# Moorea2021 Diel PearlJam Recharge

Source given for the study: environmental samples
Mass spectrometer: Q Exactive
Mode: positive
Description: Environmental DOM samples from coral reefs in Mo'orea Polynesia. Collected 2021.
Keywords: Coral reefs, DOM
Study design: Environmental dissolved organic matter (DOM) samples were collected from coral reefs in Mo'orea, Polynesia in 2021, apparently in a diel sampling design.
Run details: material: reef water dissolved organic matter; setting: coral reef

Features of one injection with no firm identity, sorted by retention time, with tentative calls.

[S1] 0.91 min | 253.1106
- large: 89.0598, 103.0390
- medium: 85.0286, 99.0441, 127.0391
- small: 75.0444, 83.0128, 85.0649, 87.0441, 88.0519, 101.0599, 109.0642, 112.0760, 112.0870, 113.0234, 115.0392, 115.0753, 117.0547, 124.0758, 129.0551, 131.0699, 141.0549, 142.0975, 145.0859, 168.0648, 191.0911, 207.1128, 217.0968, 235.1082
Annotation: Tentative formulas, best first: C10H21O5S+ 0.56. If right, neutral C10H20O5S, [M+H]+. Under C10H21O5S+: fragments: 191.0911 C8H15O5+, 145.0859 C7H13O3+, 131.0699 C6H11O3+, 127.0391 C6H7O3+, 115.0753 C6H11O2+, 115.0392 C5H7O3+, 103.0390 C4H7O3+, 99.0441 C5H7O2+, 89.0598 C4H9O2+, 85.0649 C5H9O+, 85.0286 C4H5O2+, 75.0444 C3H7O2+.

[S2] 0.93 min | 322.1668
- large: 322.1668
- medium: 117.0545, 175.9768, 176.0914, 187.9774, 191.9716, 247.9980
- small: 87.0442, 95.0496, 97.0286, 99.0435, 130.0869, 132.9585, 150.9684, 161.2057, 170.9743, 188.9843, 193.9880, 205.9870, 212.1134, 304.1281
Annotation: Small ions: 117.0545 C5H9O3+, 97.0286 C5H5O2+, 95.0496 C6H7O+, 87.0442 C4H7O2+.

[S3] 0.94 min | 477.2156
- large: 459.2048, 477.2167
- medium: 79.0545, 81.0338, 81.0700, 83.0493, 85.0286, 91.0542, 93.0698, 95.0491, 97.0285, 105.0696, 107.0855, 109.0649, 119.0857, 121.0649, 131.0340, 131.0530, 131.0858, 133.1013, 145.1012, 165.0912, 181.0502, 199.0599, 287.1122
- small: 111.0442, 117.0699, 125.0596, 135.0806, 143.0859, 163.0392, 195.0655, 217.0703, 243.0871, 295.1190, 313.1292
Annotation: Mass differences fit H2O to 459.2048. Small ions: 165.0912 C10H13O2+, 145.1012 C11H13+, 143.0859 C11H11+, 135.0806 C9H11O+, 133.1013 C10H13+, 131.0858 C10H11+, 131.0340 C5H7O4+, 125.0596 C7H9O2+, 121.0649 C8H9O+, 119.0857 C9H11+, 117.0699 C9H9+, 111.0442 C6H7O2+, 109.0649 C7H9O+, 107.0855 C8H11+, 105.0696 C8H9+, 97.0285 C5H5O2+, 95.0491 C6H7O+, 93.0698 C7H9+, 91.0542 C7H7+, 85.0286 C4H5O2+, 83.0493 C5H7O+, 81.0700 C6H9+, 81.0338 C5H5O+, 79.0545 C6H7+. Tentative formulas, best first: C22H37O9S+ 0.35.

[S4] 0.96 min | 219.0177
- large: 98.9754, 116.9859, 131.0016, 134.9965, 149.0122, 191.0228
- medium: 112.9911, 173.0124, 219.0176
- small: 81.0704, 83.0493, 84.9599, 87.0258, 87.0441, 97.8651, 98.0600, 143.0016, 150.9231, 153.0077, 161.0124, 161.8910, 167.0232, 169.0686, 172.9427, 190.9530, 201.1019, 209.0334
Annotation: Reads as calcium adduct ion (CaC6H11O6+).

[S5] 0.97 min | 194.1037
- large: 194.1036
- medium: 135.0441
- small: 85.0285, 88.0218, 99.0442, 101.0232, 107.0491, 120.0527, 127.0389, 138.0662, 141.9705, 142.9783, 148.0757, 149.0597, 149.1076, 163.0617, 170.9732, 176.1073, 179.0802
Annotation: Mass differences fit CH5N to 163.0617. Small ions: 149.1076 C9H13N2+, 138.0662 C6H8N3O+.

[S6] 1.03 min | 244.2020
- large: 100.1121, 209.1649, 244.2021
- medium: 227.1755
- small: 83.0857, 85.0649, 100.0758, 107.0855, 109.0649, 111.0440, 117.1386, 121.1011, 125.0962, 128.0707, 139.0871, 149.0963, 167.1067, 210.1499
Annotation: Tentatively N'-(6-aminohexyl)hexanediamide, NCCCCCCNC(=O)CCCCC(N)=O (C12H25N3O2, [M+H]+).
Ranked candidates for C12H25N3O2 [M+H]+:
- 0.52 N'-(6-aminohexyl)hexanediamide, NCCCCCCNC(=O)CCCCC(N)=O
- 0.48 other
Assigned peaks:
- 85.0649 C5H9O+
- 100.1121 C6H14N+
- 117.1386 C6H17N2+
- 128.0707 C6H10NO2+
- 209.1649 C12H21N2O+ (H2O + NH3 lost)
- 227.1755 C12H23N2O2+ (NH3 lost)
- 244.2021 C12H26N3O2+ (precursor)

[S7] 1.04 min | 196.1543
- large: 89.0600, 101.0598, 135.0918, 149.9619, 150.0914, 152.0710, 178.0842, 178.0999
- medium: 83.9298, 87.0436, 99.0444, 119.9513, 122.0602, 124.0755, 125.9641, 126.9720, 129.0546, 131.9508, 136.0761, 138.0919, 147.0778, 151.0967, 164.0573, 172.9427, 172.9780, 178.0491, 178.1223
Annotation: Ion formula probably C8H22NO4+. This scan alone may not settle the call.

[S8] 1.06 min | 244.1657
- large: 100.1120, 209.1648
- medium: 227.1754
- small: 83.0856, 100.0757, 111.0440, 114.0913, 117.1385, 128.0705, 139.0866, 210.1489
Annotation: Ion formula probably C11H22N3O3+. This scan alone may not settle the call.
Assigned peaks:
- 100.1120 C6H14N+
- 117.1385 C6H17N2+
- 128.0705 C6H10NO2+

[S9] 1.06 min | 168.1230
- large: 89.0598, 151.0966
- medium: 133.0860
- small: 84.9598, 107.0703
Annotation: [M+NH4]+ of C6H14O4, probably Triethylene glycol, OCCOCCOCCO. Likely class: Organooxygen compounds.
Ranked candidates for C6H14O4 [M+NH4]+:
- 0.81 Triethylene glycol, OCCOCCOCCO
- 0.19 other
Assigned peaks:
- 89.0598 C4H9O2+ (C2H9NO2 lost)
- 107.0703 C4H11O3+ (C2H7NO lost)
- 133.0860 C6H13O3+ (H2O + NH3 lost)
- 151.0966 C6H15O4+ (NH3 lost)

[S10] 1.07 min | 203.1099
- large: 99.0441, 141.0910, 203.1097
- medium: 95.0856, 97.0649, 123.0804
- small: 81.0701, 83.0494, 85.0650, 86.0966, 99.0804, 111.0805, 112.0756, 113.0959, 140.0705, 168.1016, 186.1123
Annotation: Ion formula probably C10H19O2S+.
Assigned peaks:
- 81.0701 C6H9+
- 95.0856 C7H11+
- 97.0649 C6H9O+
- 99.0441 C5H7O2+
- 123.0804 C8H11O+ (C2H8OS lost)
- 141.0910 C8H13O2+ (C2H6S lost)
- 203.1097 C10H19O2S+ (precursor)

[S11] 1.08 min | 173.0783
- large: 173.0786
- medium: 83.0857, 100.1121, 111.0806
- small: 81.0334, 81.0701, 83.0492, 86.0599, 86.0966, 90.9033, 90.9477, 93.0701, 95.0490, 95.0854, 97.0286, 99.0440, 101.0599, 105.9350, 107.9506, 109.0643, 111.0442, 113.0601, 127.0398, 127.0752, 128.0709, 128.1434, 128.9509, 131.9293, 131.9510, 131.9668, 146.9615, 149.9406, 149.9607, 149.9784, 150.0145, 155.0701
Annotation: Ion formula probably C6H14NaO4+.

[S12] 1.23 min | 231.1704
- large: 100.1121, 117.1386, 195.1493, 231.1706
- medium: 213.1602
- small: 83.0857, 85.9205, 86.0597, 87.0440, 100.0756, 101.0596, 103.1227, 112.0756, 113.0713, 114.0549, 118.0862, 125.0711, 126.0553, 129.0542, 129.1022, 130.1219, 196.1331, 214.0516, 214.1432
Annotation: [M+H]+ of C11H22N2O3, probably 5-(6-aminohexylamino)-5-oxopentanoic acid, NCCCCCCNC(=O)CCCC(=O)O.
Ranked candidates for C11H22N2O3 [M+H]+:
- 0.72 5-(6-aminohexylamino)-5-oxopentanoic acid, NCCCCCCNC(=O)CCCC(=O)O
- 0.28 other
Assigned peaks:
- 83.0857 C6H11+
- 100.1121 C6H14N+
- 114.0549 C5H8NO2+
- 117.1386 C6H17N2+
- 195.1493 C11H19N2O+ (2 H2O lost)
- 196.1331 C11H18NO2+ (H2O + NH3 lost)
- 213.1602 C11H21N2O2+ (H2O lost)
- 214.1432 C11H20NO3+ (NH3 lost)
- 231.1706 C11H23N2O3+ (precursor)

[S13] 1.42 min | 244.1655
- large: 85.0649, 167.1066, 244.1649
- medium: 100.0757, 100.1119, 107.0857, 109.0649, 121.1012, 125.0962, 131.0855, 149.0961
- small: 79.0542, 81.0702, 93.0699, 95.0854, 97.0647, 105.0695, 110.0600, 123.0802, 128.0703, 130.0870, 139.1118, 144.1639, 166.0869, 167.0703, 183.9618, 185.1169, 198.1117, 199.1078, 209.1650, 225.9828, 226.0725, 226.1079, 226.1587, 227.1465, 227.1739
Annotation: Ion formula probably C11H22N3O3+. This scan alone may not settle the call.
Assigned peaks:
- 79.0542 C6H7+
- 81.0702 C6H9+
- 85.0649 C5H9O+
- 93.0699 C7H9+
- 95.0854 C7H11+
- 100.0757 C5H10NO+
- 100.1119 C6H14N+
- 107.0857 C8H11+
- 109.0649 C7H9O+
- 121.1012 C9H13+
- 123.0802 C8H11O+
- 125.0962 C8H13O+
- 128.0703 C6H10NO2+
- 131.0855 C10H11+
- 139.1118 C9H15O+
- 149.0961 C10H13O+ (CH9N3O2 lost)
- 167.1066 C10H15O2+ (CH7N3O lost)
- 185.1169 C10H17O3+ (CH5N3 lost)
- 199.1078 C9H15N2O3+ (C2H7N lost)
- 244.1649 C11H22N3O3+ (precursor)

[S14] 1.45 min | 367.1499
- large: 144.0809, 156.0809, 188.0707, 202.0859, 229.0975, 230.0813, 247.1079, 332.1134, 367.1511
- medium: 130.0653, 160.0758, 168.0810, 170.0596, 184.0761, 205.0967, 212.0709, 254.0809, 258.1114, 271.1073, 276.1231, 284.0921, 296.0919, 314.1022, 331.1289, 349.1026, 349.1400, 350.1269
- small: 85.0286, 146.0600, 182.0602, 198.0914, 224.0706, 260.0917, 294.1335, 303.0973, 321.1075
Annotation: [M+H]+ of C17H22N2O7; probably 1-beta-D-Glucopyranosyl-L-tryptophan, NC(Cc1cn(C2OC(CO)C(O)C(O)C2O)c2ccccc12)C(=O)O or a near isomer.
Ranked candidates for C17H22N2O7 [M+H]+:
- 0.30 Tryptophan 2-C-mannoside, NC(Cc1c(C2OC(CO)C(O)C(O)C2O)[nH]c2ccccc12)C(=O)O
- 0.12 O=C(O)C1Cc2c([nH]c3ccccc23)C(C(O)C(O)C(O)C(O)CO)N1
- 0.10 1-beta-D-Glucopyranosyl-L-tryptophan, NC(Cc1cn(C2OC(CO)C(O)C(O)C2O)c2ccccc12)C(=O)O
- 0.48 other
Assigned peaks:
- 85.0286 C4H5O2+
- 130.0653 C9H8N+
- 144.0809 C10H10N+
- 146.0600 C9H8NO+
- 156.0809 C11H10N+
- 160.0758 C10H10NO+
- 168.0810 C12H10N+
- 170.0596 C11H8NO+
- 182.0602 C12H8NO+
- 184.0761 C12H10NO+
- 188.0707 C11H10NO2+
- 198.0914 C13H12NO+
- 202.0859 C12H12NO2+
- 205.0967 C11H13N2O2+
- 224.0706 C14H10NO2+
- 229.0975 C13H13N2O2+
- 230.0813 C13H12NO3+
- 247.1079 C13H15N2O3+
- 254.0809 C15H12NO3+
- 260.0917 C14H14NO4+
- 271.1073 C15H15N2O3+ (C2H8O4 lost)
- 276.1231 C15H18NO4+ (C2H5NO3 lost)
- 284.0921 C16H14NO4+ (CH9NO3 lost)
- 294.1335 C15H20NO5+ (C2H3NO2 lost)
- 296.0919 C17H14NO4+ (H9NO3 lost)
- 303.0973 C15H15N2O5+ (C2H8O2 lost)
- 314.1022 C17H16NO5+ (2 H2O + NH3 lost)
- 321.1075 C15H17N2O6+ (C2H6O lost)
- 331.1289 C17H19N2O5+ (2 H2O lost)
- 332.1134 C17H18NO6+ (H2O + NH3 lost)
- 349.1400 C17H21N2O6+ (H2O lost)
- 367.1511 C17H23N2O7+ (precursor)

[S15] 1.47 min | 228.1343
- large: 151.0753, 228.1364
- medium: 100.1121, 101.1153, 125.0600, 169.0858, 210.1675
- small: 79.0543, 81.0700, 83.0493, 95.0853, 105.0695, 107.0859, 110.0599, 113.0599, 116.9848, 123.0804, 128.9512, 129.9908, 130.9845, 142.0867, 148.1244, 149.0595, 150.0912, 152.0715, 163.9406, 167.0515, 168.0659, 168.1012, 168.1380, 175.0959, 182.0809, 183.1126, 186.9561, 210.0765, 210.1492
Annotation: Tentative formulas, best first: C10H18N3O3+ 0.57. If right, neutral C10H17N3O3, [M+H]+. Under C10H18N3O3+: peaks explained: 183.1126 C9H15N2O2+, 182.0809 C9H12NO3+, 169.0858 C9H13O3+, 168.1012 C9H14NO2+, 168.0659 C8H10NO3+, 152.0715 C8H10NO2+, 151.0753 C9H11O2+, 150.0912 C9H12NO+, 149.0595 C9H9O2+, 142.0867 C7H12NO2+, 125.0600 C7H9O2+, 123.0804 C8H11O+, 113.0599 C6H9O2+, 110.0599 C6H8NO+, 107.0859 C8H11+, 105.0695 C8H9+, 100.1121 C6H14N+, 95.0853 C7H11+, 83.0493 C5H7O+, 81.0700 C6H9+, 79.0543 C6H7+.

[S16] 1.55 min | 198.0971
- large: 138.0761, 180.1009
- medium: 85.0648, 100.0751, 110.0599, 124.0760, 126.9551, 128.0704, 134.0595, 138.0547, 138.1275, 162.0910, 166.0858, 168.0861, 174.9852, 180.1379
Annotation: Mass differences fit CH2O to 168.0861, C2H4O2 to 138.0761.
